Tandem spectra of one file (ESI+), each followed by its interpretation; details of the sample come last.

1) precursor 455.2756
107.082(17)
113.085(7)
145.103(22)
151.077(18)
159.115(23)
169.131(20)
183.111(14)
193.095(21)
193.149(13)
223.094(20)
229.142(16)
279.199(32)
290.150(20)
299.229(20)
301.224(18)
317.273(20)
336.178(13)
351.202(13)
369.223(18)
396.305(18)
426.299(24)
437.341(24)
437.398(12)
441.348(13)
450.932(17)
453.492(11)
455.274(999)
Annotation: Ion formula probably C26H40NaO5+. Another ion of the same compound would help confirm this. Observed at 8.2 min.

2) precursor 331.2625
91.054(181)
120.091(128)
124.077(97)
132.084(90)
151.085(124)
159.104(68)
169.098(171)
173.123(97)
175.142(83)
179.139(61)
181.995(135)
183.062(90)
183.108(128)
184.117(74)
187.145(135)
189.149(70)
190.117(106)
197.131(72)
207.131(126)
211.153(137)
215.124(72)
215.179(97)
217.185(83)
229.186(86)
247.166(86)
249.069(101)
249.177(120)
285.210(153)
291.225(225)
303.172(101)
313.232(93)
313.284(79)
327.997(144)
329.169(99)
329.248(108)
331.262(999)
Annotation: Ion formula probably C22H35O2+. Some main peaks are unassigned, so the spectrum may be mixed. Observed at 8.2 min.

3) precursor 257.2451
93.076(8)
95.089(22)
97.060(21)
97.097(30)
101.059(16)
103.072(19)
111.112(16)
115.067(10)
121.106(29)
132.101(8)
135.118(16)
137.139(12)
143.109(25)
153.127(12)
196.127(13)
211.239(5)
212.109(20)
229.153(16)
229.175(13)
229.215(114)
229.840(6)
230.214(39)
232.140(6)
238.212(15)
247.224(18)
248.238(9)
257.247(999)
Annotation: The ion is C16H33O2+. This scan alone may not settle the call. Observed at 8.2 min.

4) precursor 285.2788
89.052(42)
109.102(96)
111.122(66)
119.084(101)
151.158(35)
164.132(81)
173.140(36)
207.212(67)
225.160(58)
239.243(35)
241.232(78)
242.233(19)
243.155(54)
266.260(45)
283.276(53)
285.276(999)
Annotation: Likely formula C18H36O2 ([M+H]+, ion C18H37O2+). Observed at 8.2 min.

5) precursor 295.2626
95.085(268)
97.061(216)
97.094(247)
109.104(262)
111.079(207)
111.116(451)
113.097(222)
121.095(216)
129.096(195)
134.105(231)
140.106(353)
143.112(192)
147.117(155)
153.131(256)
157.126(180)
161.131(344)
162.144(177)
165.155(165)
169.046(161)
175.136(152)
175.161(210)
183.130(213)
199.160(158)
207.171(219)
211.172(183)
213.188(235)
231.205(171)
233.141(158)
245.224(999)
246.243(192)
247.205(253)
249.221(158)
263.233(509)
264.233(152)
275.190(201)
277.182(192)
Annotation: A weak lead: FA 18:2 methyl ester, C19H34O2, [M+H]+. Some main peaks are unassigned, so the spectrum may be mixed. Observed at 8.3 min.

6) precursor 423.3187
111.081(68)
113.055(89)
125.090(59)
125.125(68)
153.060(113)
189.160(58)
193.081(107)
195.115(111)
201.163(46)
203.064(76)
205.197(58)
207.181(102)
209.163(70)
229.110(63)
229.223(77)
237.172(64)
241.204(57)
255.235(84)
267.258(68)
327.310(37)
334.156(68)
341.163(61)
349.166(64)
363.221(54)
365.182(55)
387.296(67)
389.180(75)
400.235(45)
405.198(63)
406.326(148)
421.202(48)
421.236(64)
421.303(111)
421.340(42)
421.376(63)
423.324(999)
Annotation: Ion formula probably C27H44NaO2+. Another ion of the same compound would help confirm this. Observed at 8.3 min.

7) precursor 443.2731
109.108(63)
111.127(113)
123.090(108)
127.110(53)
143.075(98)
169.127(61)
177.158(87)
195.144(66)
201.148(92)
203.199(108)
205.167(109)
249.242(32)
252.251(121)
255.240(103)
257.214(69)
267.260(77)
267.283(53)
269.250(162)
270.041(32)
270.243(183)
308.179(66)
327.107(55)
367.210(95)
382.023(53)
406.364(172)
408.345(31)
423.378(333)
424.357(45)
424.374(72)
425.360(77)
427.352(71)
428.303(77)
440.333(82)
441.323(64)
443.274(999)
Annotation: Ion formula probably C25H40NaO5+. Another ion of the same compound would help confirm this. Observed at 8.3 min.

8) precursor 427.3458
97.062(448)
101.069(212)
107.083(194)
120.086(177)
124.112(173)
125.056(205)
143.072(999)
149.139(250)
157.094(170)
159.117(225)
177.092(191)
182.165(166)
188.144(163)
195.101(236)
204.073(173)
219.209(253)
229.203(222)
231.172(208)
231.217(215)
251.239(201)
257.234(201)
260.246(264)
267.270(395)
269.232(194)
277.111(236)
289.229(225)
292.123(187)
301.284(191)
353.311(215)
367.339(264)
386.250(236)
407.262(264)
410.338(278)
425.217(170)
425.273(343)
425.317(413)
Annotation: By mass alone: 159.117 C12H15+, 149.139 C5H17N4O+, 124.112 C8H14N+. Formula: undetermined. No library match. Observed at 8.3 min.

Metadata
Sample origin: Homo sapiens
Instrument: maXis
Preparation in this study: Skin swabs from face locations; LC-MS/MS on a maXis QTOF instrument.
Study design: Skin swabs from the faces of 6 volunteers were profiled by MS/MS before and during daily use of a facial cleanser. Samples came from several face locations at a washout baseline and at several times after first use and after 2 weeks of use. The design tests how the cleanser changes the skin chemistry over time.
Treatment: Colgate facial cleanser
Time: day 14, 88 hours after use
Material: facial skin swab
Title: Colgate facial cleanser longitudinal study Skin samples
